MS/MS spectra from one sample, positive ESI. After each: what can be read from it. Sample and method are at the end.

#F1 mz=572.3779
ion 65.0830: 6.0;
ion 75.0162: 5.3;
ion 78.9151: 6.9;
ion 80.1025: 6.2;
ion 87.0014: 6.2;
ion 89.0588: 7.3 [C4H9O2+];
ion 105.0276: 5.9;
ion 109.1007: 31.9 [C8H13+];
ion 118.0732: 6.4;
ion 155.1061: 11.9 [C9H15O2+];
ion 173.1162: 27.6 [C9H17O3+];
ion 182.9030: 6.4;
ion 249.3103: 6.9;
ion 297.0978: 6.6 [C14H17O7+];
ion 315.9820: 6.3;
ion 383.2410: 100.0 [C21H35O6+];
ion 393.2952: 6.0;
ion 430.0726: 6.1;
ion 483.4856: 6.4;
ion 518.2582: 6.6;
ion 537.6329: 6.9
Result: Tentative composition C30H54NO9+. Eluted at 9.8 min.

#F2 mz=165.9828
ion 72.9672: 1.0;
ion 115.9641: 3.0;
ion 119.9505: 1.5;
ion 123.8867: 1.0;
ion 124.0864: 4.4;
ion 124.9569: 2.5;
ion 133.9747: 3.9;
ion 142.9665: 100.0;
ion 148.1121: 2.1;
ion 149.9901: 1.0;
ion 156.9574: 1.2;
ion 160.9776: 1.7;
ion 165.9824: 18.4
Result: Reads as inorganic or metal-containing ion. Eluted at 8.5 min.

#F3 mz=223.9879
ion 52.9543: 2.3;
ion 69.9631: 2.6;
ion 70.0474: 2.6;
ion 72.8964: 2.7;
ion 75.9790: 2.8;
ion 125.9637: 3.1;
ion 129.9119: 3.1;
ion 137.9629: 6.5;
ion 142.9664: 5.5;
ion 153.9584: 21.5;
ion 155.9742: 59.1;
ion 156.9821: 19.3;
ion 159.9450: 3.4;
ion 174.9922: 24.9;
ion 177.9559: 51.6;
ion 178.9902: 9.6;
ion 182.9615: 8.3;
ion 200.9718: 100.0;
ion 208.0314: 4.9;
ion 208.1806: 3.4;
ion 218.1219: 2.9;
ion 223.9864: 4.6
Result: Reads as inorganic or metal-containing ion. Eluted at 9.7 min.

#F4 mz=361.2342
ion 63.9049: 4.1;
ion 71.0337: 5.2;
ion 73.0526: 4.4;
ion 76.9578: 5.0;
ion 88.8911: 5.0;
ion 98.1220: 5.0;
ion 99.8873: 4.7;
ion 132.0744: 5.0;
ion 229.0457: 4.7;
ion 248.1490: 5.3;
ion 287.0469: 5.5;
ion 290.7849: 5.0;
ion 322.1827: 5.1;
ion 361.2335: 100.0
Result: The ion is C20H34NaO4+. A better scan would help confirm this. Eluted at 9.6 min.

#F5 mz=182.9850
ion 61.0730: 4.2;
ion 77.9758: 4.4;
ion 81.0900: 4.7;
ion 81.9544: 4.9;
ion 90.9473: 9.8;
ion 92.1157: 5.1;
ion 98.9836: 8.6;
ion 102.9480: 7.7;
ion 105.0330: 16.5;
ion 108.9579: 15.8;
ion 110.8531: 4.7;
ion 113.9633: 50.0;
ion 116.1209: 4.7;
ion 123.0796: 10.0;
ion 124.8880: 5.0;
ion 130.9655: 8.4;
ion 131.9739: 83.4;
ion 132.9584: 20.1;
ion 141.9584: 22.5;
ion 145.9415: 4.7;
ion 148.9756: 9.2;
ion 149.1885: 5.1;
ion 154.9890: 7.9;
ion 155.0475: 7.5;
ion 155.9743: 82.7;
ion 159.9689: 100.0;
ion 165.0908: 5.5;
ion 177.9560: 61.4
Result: Reads as inorganic or metal-containing ion. Eluted at 8.7 min.

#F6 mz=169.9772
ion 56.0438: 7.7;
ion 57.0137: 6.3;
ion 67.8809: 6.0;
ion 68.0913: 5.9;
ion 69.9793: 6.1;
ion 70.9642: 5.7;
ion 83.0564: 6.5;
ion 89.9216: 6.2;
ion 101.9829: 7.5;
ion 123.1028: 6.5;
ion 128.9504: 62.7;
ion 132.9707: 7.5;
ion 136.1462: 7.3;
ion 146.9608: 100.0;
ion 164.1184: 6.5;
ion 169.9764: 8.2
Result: Reads as inorganic or metal-containing ion. A better scan would help confirm this. Eluted at 8.6 min.

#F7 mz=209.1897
ion 60.0659: 1.5;
ion 70.1016: 1.8;
ion 70.8954: 1.8;
ion 71.0084: 1.9;
ion 83.0852: 2.8 [C6H11+];
ion 85.1005: 3.7 [C6H13+];
ion 95.0847: 3.4 [C7H11+];
ion 100.1114: 8.0;
ion 107.0844: 3.2 [C8H11+];
ion 109.0642: 1.7 [C7H9O+];
ion 109.1005: 1.7 [C8H13+];
ion 121.0999: 2.8 [C9H13+ (C5H12O lost)];
ion 125.0952: 4.1 [C8H13O+ (C6H12 lost)];
ion 127.0857: 2.0;
ion 128.0701: 1.8;
ion 135.1158: 5.7 [C10H15+ (C4H10O lost)];
ion 135.9687: 1.9;
ion 139.0851: 3.7;
ion 139.1108: 1.7 [C9H15O+ (C5H10 lost)];
ion 153.1267: 9.4 [C10H17O+ (C4H8 lost)];
ion 163.0864: 2.1;
ion 163.1107: 4.4;
ion 167.1416: 4.1 [C11H19O+ (C3H6 lost)];
ion 183.8545: 1.9;
ion 191.1044: 2.0;
ion 209.1893: 100.0 [C14H25O+ (precursor)]
Result: The ion is C14H25O+. Eluted at 8.4 min.
Chance of each structure for C14H26O2 [M+H-H2O]+: 2,4,7,9-Tetramethyl-5-decyne-4,7-diol, CC(C)CC(C)(O)C#CC(C)(O)CC(C)C: 30%; not listed: 70%

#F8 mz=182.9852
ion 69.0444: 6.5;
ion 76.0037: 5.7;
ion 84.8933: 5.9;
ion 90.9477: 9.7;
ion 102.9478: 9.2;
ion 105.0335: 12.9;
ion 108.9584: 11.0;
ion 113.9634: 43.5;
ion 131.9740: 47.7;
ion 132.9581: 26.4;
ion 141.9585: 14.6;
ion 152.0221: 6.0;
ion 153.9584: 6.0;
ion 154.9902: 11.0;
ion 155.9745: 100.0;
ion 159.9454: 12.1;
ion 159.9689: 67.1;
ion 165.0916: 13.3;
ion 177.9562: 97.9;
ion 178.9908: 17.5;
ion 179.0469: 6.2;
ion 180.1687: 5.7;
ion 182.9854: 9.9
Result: Reads as inorganic or metal-containing ion. Eluted at 9.4 min.

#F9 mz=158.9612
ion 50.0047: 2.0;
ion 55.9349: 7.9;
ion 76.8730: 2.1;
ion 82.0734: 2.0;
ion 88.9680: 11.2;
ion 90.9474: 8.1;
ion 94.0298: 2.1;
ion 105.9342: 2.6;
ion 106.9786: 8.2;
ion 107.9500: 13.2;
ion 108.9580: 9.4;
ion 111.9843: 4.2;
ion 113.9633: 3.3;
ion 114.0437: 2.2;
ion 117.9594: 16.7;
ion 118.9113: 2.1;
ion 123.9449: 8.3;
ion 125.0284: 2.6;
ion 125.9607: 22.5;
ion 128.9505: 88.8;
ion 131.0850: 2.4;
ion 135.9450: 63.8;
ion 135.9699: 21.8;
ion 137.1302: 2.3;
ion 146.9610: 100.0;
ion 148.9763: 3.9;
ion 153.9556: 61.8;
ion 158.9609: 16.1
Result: Reads as inorganic or metal-containing ion. Eluted at 9.0 min.

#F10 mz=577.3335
ion 120.0838: 4.3;
ion 147.0658: 3.9 [C6H11O4+];
ion 152.0288: 3.8;
ion 173.1160: 5.9 [C9H17O3+];
ion 195.0989: 13.4 [C9H16NaO3+];
ion 281.9867: 6.5;
ion 383.2398: 16.2;
ion 405.2231: 91.5 [C21H34NaO6+];
ion 450.5394: 4.3;
ion 493.4885: 4.1;
ion 532.9984: 4.1;
ion 547.2670: 4.1;
ion 568.4037: 4.6;
ion 577.3301: 100.0 [C30H50NaO9+ (precursor)]
Result: Tentative composition C30H50NaO9+. Eluted at 9.8 min.

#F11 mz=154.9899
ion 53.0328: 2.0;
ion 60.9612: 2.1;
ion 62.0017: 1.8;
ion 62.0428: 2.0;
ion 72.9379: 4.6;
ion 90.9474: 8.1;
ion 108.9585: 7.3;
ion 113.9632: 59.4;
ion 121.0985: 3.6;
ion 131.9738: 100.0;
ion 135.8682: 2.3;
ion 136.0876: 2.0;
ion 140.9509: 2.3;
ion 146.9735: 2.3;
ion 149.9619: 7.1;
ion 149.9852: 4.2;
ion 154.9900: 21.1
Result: Reads as inorganic or metal-containing ion. Eluted at 9.6 min.

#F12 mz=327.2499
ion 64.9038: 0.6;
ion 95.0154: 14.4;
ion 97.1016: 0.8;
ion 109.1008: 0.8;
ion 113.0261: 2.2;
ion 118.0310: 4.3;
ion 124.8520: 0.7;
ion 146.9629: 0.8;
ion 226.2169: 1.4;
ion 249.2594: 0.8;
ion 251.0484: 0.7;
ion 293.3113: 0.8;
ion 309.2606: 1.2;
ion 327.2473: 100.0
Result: The ion is C17H36NaO4+. This ion alone may not settle the call. Eluted at 9.8 min.

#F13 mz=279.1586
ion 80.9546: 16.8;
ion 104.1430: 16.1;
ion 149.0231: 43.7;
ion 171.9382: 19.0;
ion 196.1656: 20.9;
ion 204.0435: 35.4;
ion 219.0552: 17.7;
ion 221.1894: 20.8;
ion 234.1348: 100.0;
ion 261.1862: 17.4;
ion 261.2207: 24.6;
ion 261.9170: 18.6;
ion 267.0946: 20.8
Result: The ion is C16H23O4+. A better scan would help confirm this. Eluted at 9.7 min.

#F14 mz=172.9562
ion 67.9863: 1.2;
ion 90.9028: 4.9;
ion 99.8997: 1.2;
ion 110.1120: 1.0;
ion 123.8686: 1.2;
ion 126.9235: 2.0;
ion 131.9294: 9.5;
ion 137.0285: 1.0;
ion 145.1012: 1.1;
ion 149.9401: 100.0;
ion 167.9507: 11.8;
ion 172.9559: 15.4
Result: Reads as inorganic or metal-containing ion. Eluted at 9.1 min.

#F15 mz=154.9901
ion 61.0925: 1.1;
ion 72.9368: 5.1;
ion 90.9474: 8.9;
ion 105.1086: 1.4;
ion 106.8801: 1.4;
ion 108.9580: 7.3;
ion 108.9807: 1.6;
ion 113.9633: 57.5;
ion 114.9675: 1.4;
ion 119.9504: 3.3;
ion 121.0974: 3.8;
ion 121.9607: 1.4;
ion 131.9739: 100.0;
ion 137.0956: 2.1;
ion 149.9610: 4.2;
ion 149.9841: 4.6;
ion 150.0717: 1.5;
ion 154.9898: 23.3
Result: Reads as inorganic or metal-containing ion. Eluted at 9.2 min.

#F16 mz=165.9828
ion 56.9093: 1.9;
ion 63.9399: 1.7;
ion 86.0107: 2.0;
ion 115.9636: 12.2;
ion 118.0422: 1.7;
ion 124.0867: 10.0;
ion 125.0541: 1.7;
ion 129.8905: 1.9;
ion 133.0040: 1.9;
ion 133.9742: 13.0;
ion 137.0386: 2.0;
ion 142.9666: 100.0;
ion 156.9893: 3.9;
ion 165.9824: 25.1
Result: Reads as inorganic or metal-containing ion. Eluted at 9.2 min.

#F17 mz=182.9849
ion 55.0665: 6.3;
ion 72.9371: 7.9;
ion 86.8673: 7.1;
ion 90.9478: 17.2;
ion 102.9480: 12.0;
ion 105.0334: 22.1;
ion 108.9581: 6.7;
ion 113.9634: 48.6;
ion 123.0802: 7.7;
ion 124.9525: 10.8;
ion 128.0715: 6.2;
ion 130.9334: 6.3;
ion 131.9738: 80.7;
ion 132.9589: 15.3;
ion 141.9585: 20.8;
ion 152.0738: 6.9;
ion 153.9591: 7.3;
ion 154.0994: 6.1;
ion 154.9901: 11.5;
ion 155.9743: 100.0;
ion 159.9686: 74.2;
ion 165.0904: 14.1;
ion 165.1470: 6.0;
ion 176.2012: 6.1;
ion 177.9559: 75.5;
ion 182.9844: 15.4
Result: Reads as inorganic or metal-containing ion. Eluted at 9.0 min.

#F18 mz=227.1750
ion 83.0850: 0.9;
ion 100.1116: 66.4 [C6H14N+];
ion 117.1378: 1.9;
ion 209.1642: 42.6 [C12H21N2O+ (H2O lost)];
ion 227.1747: 100.0 [C12H23N2O2+ (precursor)]
Result: Tentatively 1,8-diazacyclotetradecane-2,7-dione, O=C1CCCCC(=O)NCCCCCCN1 (C12H22N2O2, [M+H]+). Eluted at 9.9 min.
Chance of each structure for C12H22N2O2 [M+H]+: 1,8-diazacyclotetradecane-2,7-dione, O=C1CCCCC(=O)NCCCCCCN1: 65%; not listed: 35%

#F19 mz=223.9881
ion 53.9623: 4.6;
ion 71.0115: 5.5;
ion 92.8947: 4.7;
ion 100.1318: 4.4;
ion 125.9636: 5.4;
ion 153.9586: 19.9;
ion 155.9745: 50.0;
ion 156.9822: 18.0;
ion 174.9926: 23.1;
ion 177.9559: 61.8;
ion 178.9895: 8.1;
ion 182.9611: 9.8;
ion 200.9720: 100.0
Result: Reads as inorganic or metal-containing ion. Eluted at 9.1 min.

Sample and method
MS platform: LTQ Orbitrap Elite
Study design: Coastal water and aerosol samples were collected near a sewage-polluted river mouth and at a reference site to test whether coastal water pollution transfers to air in sea spray aerosol. Non-targeted LC-MS/MS was used to find chemical links between polluted water and aerosol.
Run type: blank
Title: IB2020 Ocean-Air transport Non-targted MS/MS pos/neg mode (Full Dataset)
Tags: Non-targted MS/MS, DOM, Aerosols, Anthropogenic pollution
